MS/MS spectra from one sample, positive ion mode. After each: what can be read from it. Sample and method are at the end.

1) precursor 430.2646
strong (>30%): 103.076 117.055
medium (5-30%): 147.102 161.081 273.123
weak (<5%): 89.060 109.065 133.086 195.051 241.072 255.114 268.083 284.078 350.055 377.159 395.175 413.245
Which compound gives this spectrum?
Tentatively COCCOCCOCCOCCOCCOCCOCCOCC(=O)OC (C18H36O10, [M+NH4]+). RT 305 s.
Candidates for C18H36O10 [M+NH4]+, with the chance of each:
- 0.68 COCCOCCOCCOCCOCCOCCOCCOCC(=O)OC
- 0.05 COCCOCCOCCOCCOCCOCCOCCOCCC(=O)O
- 0.27 other
Peak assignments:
- 161.081: C7H13O4+
- 147.102: C7H15O3+
- 117.055: C5H9O3+
- 103.076: C5H11O2+

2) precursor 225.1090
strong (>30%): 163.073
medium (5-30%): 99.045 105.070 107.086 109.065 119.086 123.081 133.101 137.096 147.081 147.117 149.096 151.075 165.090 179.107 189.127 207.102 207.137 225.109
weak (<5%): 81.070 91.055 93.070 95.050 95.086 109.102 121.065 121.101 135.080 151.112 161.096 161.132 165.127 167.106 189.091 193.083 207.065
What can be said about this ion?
Best ion formula, uncertain: C10H18NaO4+. The call may need more than this one scan. RT 299 s.
Peak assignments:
- 225.109: precursor
- 163.073: C8H12NaO2+ loss of C2H6O2
- 151.075: C9H11O2+ loss of CH7NaO2
- 149.096: C10H13O+ loss of H5NaO3
- 147.081: C10H11O+ loss of H7NaO3
- 137.096: C9H13O+ loss of CH5NaO3
- 123.081: C8H11O+
- 119.086: C9H11+
- 109.065: C7H9O+
- 107.086: C8H11+
- 105.070: C8H9+
- 99.045: C5H7O2+
- 95.086: C7H11+

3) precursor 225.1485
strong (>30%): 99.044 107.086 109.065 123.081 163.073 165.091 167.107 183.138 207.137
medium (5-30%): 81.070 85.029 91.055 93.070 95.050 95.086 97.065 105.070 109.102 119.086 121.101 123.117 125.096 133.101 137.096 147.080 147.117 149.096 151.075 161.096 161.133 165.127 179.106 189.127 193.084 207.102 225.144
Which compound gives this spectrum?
C13H21O3+; most likely C13H20O3 as [M+H]+. No structure assigned. RT 306 s.
Peak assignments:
- 207.137: C13H19O2+ loss of H2O
- 189.127: C13H17O+ loss of 2 H2O
- 183.138: C11H19O2+ loss of C2H2O
- 179.106: C11H15O2+ loss of C2H6O
- 167.107: C10H15O2+ loss of C3H6O
- 165.127: C11H17O+ loss of C2H4O2
- 165.091: C10H13O2+ loss of C3H8O
- 161.133: C12H17+ loss of CH2O2 + H2O
- 161.096: C11H13O+ loss of C2H8O2
- 151.075: C9H11O2+ loss of C4H10O
- 149.096: C10H13O+ loss of C3H8O2
- 147.117: C11H15+ loss of C2H6O3
- 147.080: C10H11O+ loss of C3H10O2
- 137.096: C9H13O+ loss of C4H8O2
- 125.096: C8H13O+
- 123.117: C9H15+
- 123.081: C8H11O+
- 119.086: C9H11+
- 109.102: C8H13+
- 109.065: C7H9O+
- 107.086: C8H11+
- 105.070: C8H9+
- 99.044: C5H7O2+
- 97.065: C6H9O+
- 95.086: C7H11+
- 95.050: C6H7O+
- 93.070: C7H9+
- 91.055: C7H7+
- 85.029: C4H5O2+
- 81.070: C6H9+

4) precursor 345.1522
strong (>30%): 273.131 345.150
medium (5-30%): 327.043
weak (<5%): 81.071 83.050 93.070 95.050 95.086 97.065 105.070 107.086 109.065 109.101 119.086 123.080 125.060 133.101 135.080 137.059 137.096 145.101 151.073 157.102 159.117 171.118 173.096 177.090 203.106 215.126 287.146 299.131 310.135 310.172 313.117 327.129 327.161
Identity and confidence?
Best ion formula, uncertain: C14H26NaO8+. RT 308 s.
Peak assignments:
- 345.150: precursor
- 273.131: C11H22NaO6+ loss of C3H4O2
- 151.073: C7H12NaO2+
- 109.065: C7H9O+
- 107.086: C8H11+
- 95.050: C6H7O+
- 93.070: C7H9+

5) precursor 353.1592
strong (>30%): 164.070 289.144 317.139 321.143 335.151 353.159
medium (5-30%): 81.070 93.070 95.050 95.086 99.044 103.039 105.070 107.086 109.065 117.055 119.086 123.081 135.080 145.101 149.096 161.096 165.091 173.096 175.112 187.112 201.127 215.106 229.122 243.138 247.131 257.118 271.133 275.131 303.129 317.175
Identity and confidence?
C18H25O7+; most likely C18H24O7 as [M+H]+. No structure assigned. RT 315 s.
Candidates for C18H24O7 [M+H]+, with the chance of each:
- 0.26 C=C(C)C1C2OC(=O)C1C1(O)C3OC3C3(CCC(C)(O)O3)C1(C)C2O
- 0.08 CC1C(=O)OC2CC34C5CC(C(C)(C)C)C3C(O)OC4(C(=O)O5)C21O
- 0.06 CC1C2OC3=C(C(=O)OC3(C)O)C(=O)C1(C)C1CCCCC1(O)C2O
- 0.03 CC(O)C1OC(=O)CC2C1CC1OC(=O)C3(C)C(O)C4OC4C2(C)C13 (in silico)
- 0.57 other
Peak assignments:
- 353.159: precursor
- 317.139: C18H21O5+ loss of 2 H2O
- 289.144: C17H21O4+ loss of CH2O2 + H2O
- 271.133: C17H19O3+ loss of CH6O4
- 257.118: C16H17O3+ loss of C2H8O4
- 243.138: C16H19O2+
- 229.122: C15H17O2+
- 215.106: C14H15O2+
- 201.127: C14H17O+
- 187.112: C13H15O+
- 175.112: C12H15O+
- 173.096: C12H13O+
- 165.091: C10H13O2+
- 161.096: C11H13O+
- 149.096: C10H13O+
- 145.101: C11H13+
- 135.080: C9H11O+
- 123.081: C8H11O+
- 119.086: C9H11+
- 117.055: C5H9O3+
- 109.065: C7H9O+
- 107.086: C8H11+
- 105.070: C8H9+
- 103.039: C4H7O3+
- 99.044: C5H7O2+
- 95.086: C7H11+
- 95.050: C6H7O+
- 93.070: C7H9+
- 81.070: C6H9+

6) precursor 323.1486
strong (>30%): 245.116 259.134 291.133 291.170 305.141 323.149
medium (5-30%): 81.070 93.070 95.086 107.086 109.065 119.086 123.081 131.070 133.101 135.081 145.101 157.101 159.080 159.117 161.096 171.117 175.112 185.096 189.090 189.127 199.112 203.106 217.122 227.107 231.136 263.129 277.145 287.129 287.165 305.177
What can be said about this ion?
C17H23O6+; most likely C17H22O6 as [M+H]+. No structure assigned. RT 314 s.
Peak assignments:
- 323.149: precursor
- 287.129: C17H19O4+ loss of 2 H2O
- 259.134: C16H19O3+ loss of CH2O2 + H2O
- 227.107: C15H15O2+ loss of C2H8O4
- 217.122: C14H17O2+
- 203.106: C13H15O2+
- 199.112: C14H15O+
- 189.127: C13H17O+
- 189.090: C12H13O2+
- 185.096: C13H13O+
- 175.112: C12H15O+
- 171.117: C13H15+
- 161.096: C11H13O+
- 159.117: C12H15+
- 159.080: C11H11O+
- 157.101: C12H13+
- 145.101: C11H13+
- 135.081: C9H11O+
- 131.070: C6H11O3+
- 123.081: C8H11O+
- 119.086: C9H11+
- 109.065: C7H9O+
- 107.086: C8H11+
- 95.086: C7H11+
- 93.070: C7H9+
- 81.070: C6H9+

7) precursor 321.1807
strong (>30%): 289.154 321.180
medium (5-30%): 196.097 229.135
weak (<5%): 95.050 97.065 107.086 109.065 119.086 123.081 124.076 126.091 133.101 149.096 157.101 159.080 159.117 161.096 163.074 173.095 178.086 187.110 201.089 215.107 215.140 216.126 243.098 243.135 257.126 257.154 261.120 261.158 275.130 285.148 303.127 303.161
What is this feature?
Best ion formula, uncertain: C17H25N2O4+. RT 298 s.
Peak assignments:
- 321.180: precursor
- 289.154: C16H21N2O3+ loss of CH4O
- 196.097: C10H14NO3+

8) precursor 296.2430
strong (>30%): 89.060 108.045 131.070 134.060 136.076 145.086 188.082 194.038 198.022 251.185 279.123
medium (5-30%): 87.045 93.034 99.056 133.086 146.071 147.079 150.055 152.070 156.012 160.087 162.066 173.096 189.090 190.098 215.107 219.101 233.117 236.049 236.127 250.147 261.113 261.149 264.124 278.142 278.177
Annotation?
Best ion formula, uncertain: C14H34NO5+. The call may need more than this one scan. RT 332 s.

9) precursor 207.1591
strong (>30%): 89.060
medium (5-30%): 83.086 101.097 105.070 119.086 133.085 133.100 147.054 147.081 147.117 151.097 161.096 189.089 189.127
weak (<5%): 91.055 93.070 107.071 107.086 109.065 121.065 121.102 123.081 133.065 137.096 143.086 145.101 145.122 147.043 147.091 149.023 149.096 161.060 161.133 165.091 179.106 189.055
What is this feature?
[M+H]+ of C10H22O4; probably Triethylene glycol monobutyl ether, CCCCOCCOCCOCCO or a near isomer. Class: Organooxygen compounds. RT 321 s.
Candidates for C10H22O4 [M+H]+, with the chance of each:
- 0.27 Triethylene glycol monobutyl ether, CCCCOCCOCCOCCO
- 0.73 other
Peak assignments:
- 151.097: C6H15O4+ loss of C4H8
- 119.086: C9H11+ loss of CH12O4
- 105.070: C8H9+
- 101.097: C6H13O+
- 89.060: C4H9O2+
- 83.086: C6H11+

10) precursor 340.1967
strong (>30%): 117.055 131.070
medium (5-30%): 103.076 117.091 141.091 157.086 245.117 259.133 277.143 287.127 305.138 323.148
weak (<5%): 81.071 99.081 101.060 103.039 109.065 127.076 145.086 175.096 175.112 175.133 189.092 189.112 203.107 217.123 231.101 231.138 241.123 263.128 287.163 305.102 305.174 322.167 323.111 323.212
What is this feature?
C14H30NO8+; most likely C14H26O8 as [M+NH4]+. No structure assigned. RT 322 s.
Candidates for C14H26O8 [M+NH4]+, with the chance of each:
- 0.17 COC(=O)CCOCCOCCOCCOCCC(=O)OC
- 0.14 CCOC(=O)COCCOCCOCCOCC(=O)OCC
- 0.04 COC(=O)CCOCCOCCOCCOCCOC(C)=O
- 0.65 other
Peak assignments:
- 157.086: C8H13O3+
- 141.091: C8H13O2+
- 131.070: C6H11O3+
- 117.091: C6H13O2+
- 117.055: C5H9O3+
- 103.076: C5H11O2+

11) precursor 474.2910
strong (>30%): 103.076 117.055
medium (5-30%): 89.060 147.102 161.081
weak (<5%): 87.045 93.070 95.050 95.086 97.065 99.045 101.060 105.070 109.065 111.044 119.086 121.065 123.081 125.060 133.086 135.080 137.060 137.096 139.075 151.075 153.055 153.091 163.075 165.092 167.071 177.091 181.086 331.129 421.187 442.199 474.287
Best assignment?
Tentatively COCCOCCOCCOCCOCCOCCOCCOCCOCC(=O)OC (C20H40O11, [M+NH4]+). Class: Carboxylic acids and derivatives. RT 318 s.
Candidates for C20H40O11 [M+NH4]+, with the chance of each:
- 0.65 COCCOCCOCCOCCOCCOCCOCCOCCOCC(=O)OC
- 0.05 COCCOCCOCCOCCOCCOCCOCCOCCOCCC(=O)O
- 0.30 other
Peak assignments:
- 474.287: precursor
- 161.081: C7H13O4+
- 147.102: C7H15O3+
- 117.055: C5H9O3+
- 103.076: C5H11O2+
- 89.060: C4H9O2+

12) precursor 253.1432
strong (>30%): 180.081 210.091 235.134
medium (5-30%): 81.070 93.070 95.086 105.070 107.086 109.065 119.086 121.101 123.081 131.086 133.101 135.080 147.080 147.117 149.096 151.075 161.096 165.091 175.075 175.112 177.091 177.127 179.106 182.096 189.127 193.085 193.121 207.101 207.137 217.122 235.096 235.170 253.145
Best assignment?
C14H21O4+; most likely C14H20O4 as [M+H]+. No structure assigned. RT 297 s.
Candidates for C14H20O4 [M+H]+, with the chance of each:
- 0.07 CC1CCC2CC(=O)OC3OC4(C)CCC1C23O4
- 0.03 CC1CCC2CC(=O)OC2C2(C)C(=O)CCC12O
- 0.90 other
Peak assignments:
- 253.145: precursor
- 235.134: C14H19O3+ loss of H2O
- 217.122: C14H17O2+ loss of 2 H2O
- 207.137: C13H19O2+ loss of CH2O2
- 207.101: C12H15O3+ loss of C2H6O
- 193.121: C12H17O2+ loss of C2H4O2
- 193.085: C11H13O3+ loss of C3H8O
- 189.127: C13H17O+ loss of CH2O2 + H2O
- 179.106: C11H15O2+ loss of C3H6O2
- 177.127: C12H17O+ loss of C2H4O3
- 177.091: C11H13O2+ loss of C3H8O2
- 175.112: C12H15O+ loss of C2H6O3
- 175.075: C11H11O2+ loss of C3H10O2
- 165.091: C10H13O2+ loss of C4H8O2
- 161.096: C11H13O+ loss of C3H8O3
- 151.075: C9H11O2+
- 149.096: C10H13O+
- 147.117: C11H15+
- 147.080: C10H11O+
- 135.080: C9H11O+
- 131.086: C10H11+
- 123.081: C8H11O+
- 119.086: C9H11+
- 109.065: C7H9O+
- 107.086: C8H11+
- 105.070: C8H9+
- 95.086: C7H11+
- 93.070: C7H9+
- 81.070: C6H9+

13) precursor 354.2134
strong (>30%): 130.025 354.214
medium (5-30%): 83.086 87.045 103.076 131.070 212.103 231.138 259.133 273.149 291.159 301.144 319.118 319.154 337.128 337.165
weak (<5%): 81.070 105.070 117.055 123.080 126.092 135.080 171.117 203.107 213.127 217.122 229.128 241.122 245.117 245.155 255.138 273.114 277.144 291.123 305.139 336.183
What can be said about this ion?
Small ions: 171.117 C13H15+, 135.080 C9H11O+, 131.070 C6H11O3+, 126.092 C7H12NO+, 123.080 C8H11O+, 117.055 C5H9O3+, 105.070 C8H9+. RT 340 s.

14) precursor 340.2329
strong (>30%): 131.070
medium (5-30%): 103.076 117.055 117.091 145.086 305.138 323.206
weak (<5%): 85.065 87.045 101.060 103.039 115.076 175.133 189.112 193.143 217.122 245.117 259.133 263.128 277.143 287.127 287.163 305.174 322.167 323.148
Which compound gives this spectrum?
C15H34NO7+; most likely C15H30O7 as [M+NH4]+. No structure assigned. RT 329 s.
Peak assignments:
- 323.206: C15H31O7+ loss of NH3
- 145.086: C7H13O3+
- 131.070: C6H11O3+
- 117.091: C6H13O2+
- 117.055: C5H9O3+
- 103.076: C5H11O2+

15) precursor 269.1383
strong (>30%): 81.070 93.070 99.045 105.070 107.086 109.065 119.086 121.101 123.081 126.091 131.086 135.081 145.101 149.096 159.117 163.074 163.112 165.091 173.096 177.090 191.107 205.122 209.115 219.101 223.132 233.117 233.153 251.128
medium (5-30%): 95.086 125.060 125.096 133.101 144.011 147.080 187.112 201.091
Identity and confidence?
Losses from the precursor: H2O to 251.128, 2 H2O to 233.117, CH2O2 to 223.132, CH2O2 + H2O to 205.122. Small ions: 165.091 C10H13O2+, 163.112 C11H15O+, 159.117 C12H15+, 149.096 C10H13O+, 145.101 C11H13+, 135.081 C9H11O+, 131.086 C10H11+, 126.091 C7H12NO+, 125.096 C8H13O+, 125.060 C7H9O2+, 123.081 C8H11O+, 119.086 C9H11+, 109.065 C7H9O+, 107.086 C8H11+, 105.070 C8H9+, 99.045 C5H7O2+, 95.086 C7H11+, 93.070 C7H9+. RT 296 s.

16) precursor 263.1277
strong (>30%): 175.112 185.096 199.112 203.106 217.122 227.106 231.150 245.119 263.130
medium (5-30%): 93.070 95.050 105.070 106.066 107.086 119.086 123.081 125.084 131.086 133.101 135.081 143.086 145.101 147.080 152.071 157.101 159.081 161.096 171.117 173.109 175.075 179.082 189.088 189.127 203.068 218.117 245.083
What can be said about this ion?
Ion formula C15H19O4+; adduct and structure open. RT 313 s.
Peak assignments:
- 263.130: precursor
- 227.106: C15H15O2+ loss of 2 H2O
- 217.122: C14H17O2+ loss of CH2O2
- 199.112: C14H15O+ loss of CH2O2 + H2O
- 189.127: C13H17O+ loss of C2H2O3
- 185.096: C13H13O+ loss of C2H6O3
- 175.112: C12H15O+ loss of C3H4O3
- 175.075: C11H11O2+ loss of C4H8O2
- 171.117: C13H15+ loss of C2H4O4
- 161.096: C11H13O+
- 159.081: C11H11O+
- 157.101: C12H13+
- 147.080: C10H11O+
- 145.101: C11H13+
- 143.086: C11H11+
- 135.081: C9H11O+
- 131.086: C10H11+
- 123.081: C8H11O+
- 119.086: C9H11+
- 107.086: C8H11+
- 105.070: C8H9+
- 95.050: C6H7O+
- 93.070: C7H9+

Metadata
Source given for the study: environmental samples
Acquired on: Q Exactive
Preparation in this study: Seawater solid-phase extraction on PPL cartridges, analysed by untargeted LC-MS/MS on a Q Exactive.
Material: coastal sea water DOM
Extract: PPL solid-phase extraction
Data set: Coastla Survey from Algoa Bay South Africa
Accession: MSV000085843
